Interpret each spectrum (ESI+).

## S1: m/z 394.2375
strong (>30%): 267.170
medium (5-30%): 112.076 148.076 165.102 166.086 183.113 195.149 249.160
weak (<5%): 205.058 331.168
Small ions: 165.102 C9H13N2O+, 112.076 C6H10NO+. Candidate ion formulas, none certain: C17H36N3O5S+ (score 0.24, explains 90%). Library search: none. tR 3.0 min.

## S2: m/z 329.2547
strong (>30%): 225.160 [C12H21N2O2+] 242.186 [C12H24N3O2+ loss of C4H9NO] 284.197 [C14H26N3O3+ loss of C2H7N]
medium (5-30%): 98.985
weak (<5%): 84.081 126.091 [C7H12NO+] 197.165 [C11H21N2O+] 224.175
Tentative composition C16H33N4O3+. tR 3.2 min.

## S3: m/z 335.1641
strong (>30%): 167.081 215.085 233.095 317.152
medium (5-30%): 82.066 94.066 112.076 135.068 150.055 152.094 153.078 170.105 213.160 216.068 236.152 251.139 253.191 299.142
Candidate ion formulas, none certain: C14H27N2O5S+ (score 0.62, explains 97%). If right, neutral C14H26N2O5S, [M+H]+. If C14H27N2O5S+: assigned ions: 317.152 C14H25N2O4S+, 299.142 C14H23N2O3S+, 253.191 C14H25N2O2+, 251.139 C13H19N2O3+, 233.095 C9H17N2O3S+, 216.068 C9H14NO3S+, 215.085 C9H15N2O2S+, 213.160 C11H21N2O2+, 167.081 C8H11N2O2+, 150.055 C8H8NO2+, 112.076 C6H10NO+, 94.066 C6H8N+, 82.066 C5H8N+. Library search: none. tR 2.9 min.

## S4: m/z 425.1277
strong (>30%): 152.071 [C8H10NO2+] 231.058 [C12H11N2OS+] 257.038 [C13H9N2O2S+] 425.128 [C21H21N4O4S+ (precursor)]
medium (5-30%): 134.060 [C8H8NO+] 149.071 [C8H9N2O+] 150.055 [C8H8NO2+] 151.086 [C8H11N2O+] 167.081 [C8H11N2O2+] 169.097 [C8H13N2O2+] 229.043 [C12H9N2OS+] 292.075 [C13H14N3O3S+] 407.116 [C21H19N4O3S+ loss of H2O]
weak (<5%): 274.064 [C13H12N3O2S+] 286.064 [C14H12N3O2S+]
Ion C21H21N4O4S+, likely [M+H]+ of C21H20N4O4S; structure open. tR 3.0 min.

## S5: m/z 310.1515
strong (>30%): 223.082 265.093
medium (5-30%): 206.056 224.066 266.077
Precursor loses C2H7N to 265.093. Formula: undetermined. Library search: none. tR 2.8 min.

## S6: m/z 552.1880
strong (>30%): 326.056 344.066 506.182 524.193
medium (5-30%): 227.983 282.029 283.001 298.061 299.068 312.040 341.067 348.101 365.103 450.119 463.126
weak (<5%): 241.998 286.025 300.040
Precursor loses CO to 524.193, CH2O2 to 506.182. Formula: undetermined. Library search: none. tR 2.9 min.

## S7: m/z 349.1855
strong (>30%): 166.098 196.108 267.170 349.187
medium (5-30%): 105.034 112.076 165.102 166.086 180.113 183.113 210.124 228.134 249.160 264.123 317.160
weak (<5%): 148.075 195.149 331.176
Precursor loses CH4O to 317.160. Small ions: 166.098 C8H12N3O+, 112.076 C6H10NO+. Candidate ion formulas, none certain: C17H25N4O4+ (score 0.48, explains 100%). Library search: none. tR 3.1 min.

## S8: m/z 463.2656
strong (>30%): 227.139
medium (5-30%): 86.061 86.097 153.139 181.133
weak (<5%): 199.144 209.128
Small ions: 153.139 C9H17N2+, 86.097 C5H12N+, 86.061 C4H8NO+. Candidate ion formulas, none certain: C21H39N2O9+ (score 0.50, explains 97%). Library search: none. tR 2.9 min.

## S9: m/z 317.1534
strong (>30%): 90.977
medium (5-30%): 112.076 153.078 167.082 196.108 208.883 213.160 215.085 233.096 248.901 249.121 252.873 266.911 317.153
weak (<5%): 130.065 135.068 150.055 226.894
Small ions: 167.082 C8H11N2O2+, 112.076 C6H10NO+. Formula: undetermined. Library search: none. tR 3.0 min.

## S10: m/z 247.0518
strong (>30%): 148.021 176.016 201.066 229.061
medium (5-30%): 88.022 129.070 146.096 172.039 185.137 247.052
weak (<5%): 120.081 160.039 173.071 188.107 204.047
Small ions: 129.070 C10H9+. Formula: undetermined. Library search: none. tR 3.2 min.

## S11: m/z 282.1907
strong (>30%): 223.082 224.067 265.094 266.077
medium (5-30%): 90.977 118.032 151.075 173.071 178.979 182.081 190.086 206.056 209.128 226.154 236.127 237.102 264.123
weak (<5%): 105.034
Tentative composition C12H28NO6+. A better scan would help confirm this. Much of the strong signal is not assigned to this ion. tR 2.9 min.

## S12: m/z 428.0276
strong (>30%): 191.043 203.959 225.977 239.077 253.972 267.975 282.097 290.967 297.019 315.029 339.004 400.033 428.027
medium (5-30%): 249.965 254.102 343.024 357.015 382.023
Precursor loses CO to 400.033, CH2O2 to 382.023. Formula: undetermined. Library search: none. tR 3.1 min.

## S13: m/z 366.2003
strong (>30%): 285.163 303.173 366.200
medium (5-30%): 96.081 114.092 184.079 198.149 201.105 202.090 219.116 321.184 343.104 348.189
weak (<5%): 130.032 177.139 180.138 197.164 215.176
Precursor loses H2O to 348.189. Small ions: 114.092 C6H12NO+, 96.081 C6H10N+. Formula: undetermined. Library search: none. tR 3.2 min.

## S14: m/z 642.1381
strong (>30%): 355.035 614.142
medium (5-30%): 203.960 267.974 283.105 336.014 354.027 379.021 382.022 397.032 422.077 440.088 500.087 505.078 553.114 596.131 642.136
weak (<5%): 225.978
Precursor loses CO to 614.142, CH2O2 to 596.131. Formula: undetermined. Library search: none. tR 3.1 min.

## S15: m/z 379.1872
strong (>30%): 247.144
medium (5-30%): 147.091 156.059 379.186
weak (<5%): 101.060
Precursor loses C5H8O4 to 247.144. Small ions: 147.091 C9H11N2+. Candidate ion formulas, none certain: C19H27N2O6+ (score 0.15, explains 69%). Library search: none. tR 2.7 min.

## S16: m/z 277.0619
strong (>30%): 213.063 [C10H10N2NaO2+ loss of CH4OS] 277.062 [C11H14N2NaO3S+ (precursor)]
medium (5-30%): 114.055 [C5H8NO2+] 120.081 [C8H10N+] 123.079 124.087 145.076 [C9H9N2+] 157.050 [C8H8NNaO+•] 170.058 [C9H9NNaO+] 185.069 [C9H10N2NaO+ loss of C2H4O2S] 185.108 189.102 [C11H13N2O+ loss of HNaO2S] 197.891 218.101 231.113 253.881 259.108
weak (<5%): 235.905
Tentative composition C11H14N2NaO3S+. Another ion of the same compound would help confirm this. tR 3.0 min.

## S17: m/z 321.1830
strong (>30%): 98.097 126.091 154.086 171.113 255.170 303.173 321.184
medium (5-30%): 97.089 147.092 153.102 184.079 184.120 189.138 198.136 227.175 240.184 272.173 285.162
Precursor loses H2O to 303.173, 2 H2O to 285.162. Candidate ion formulas, none certain: C14H29N2O4S+ (score 0.59, explains 96%). If right, neutral C14H28N2O4S, [M+H]+. If C14H29N2O4S+: peaks explained: 303.173 C14H27N2O3S+, 285.162 C14H25N2O2S+, 255.170 C13H23N2O3+, 227.175 C12H23N2O2+, 189.138 C12H17N2+, 171.113 C8H15N2O2+, 154.086 C8H12NO2+, 153.102 C8H13N2O+, 147.092 C9H11N2+, 126.091 C7H12NO+, 98.097 C6H12N+. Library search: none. tR 3.0 min.

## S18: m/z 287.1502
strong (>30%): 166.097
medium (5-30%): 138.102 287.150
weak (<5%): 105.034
Candidate ion formulas, none certain: C15H19N4O2+ (score 0.89, explains 94%). If right, neutral C15H18N4O2, [M+H]+. If C15H19N4O2+: fragments: 166.097 C8H12N3O+, 138.102 C7H12N3+, 105.034 C7H5O+. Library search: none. tR 3.0 min.

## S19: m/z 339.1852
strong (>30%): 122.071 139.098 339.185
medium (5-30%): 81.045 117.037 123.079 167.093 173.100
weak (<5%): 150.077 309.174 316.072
Small ions: 167.093 C7H11N4O+, 139.098 C6H11N4+, 122.071 C6H8N3+, 81.045 C4H5N2+. Candidate ion formulas, none certain: C16H27N4O2S+ (score 0.24, explains 86%). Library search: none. tR 3.0 min.

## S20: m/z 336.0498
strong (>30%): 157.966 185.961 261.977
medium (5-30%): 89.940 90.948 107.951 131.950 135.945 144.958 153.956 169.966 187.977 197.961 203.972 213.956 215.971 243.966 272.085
Reads as inorganic or metal-containing ion. tR 2.8 min.

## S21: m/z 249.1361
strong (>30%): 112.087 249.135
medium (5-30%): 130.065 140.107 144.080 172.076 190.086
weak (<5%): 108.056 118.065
Small ions: 144.080 C10H10N+, 140.107 C8H14NO+, 130.065 C9H8N+, 112.087 C5H10N3+. Formula: undetermined. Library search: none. tR 3.0 min.

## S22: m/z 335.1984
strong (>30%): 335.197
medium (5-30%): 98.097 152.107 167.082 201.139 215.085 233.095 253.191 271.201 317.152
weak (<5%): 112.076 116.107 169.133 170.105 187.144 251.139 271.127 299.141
Small ions: 167.082 C8H11N2O2+, 152.107 C9H14NO+, 116.107 C6H14NO+, 112.076 C6H10NO+, 98.097 C6H12N+. Formula: undetermined. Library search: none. tR 3.1 min.

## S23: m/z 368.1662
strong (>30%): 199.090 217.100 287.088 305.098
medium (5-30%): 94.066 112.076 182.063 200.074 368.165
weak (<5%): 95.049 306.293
Small ions: 112.076 C6H10NO+, 94.066 C6H8N+. Formula: undetermined. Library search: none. tR 3.1 min.

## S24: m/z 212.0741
strong (>30%): 148.076 [C9H10NO+ loss of CH4OS]
medium (5-30%): 105.034 [C7H5O+]
weak (<5%): 119.061
Tentative composition C10H14NO2S+. Likely class: Benzene and substituted derivatives. tR 3.0 min.

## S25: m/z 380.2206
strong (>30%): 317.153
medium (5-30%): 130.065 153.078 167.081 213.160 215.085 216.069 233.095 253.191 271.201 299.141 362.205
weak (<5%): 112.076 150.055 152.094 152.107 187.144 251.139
Small ions: 167.081 C8H11N2O2+, 130.065 C9H8N+. Formula: undetermined. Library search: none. tR 3.0 min.

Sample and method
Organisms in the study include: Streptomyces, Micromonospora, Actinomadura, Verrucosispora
Instrument: Q Exactive
Preparation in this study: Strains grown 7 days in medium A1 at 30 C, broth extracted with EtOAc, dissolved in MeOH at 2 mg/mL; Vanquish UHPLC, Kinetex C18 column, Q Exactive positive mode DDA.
Time: 7 days
Material: bacterial culture crude extract
Medium: medium A1
Extract: ethyl acetate
Strain: PTE-061
Method: Q Exactive, C18, positive mode
Title: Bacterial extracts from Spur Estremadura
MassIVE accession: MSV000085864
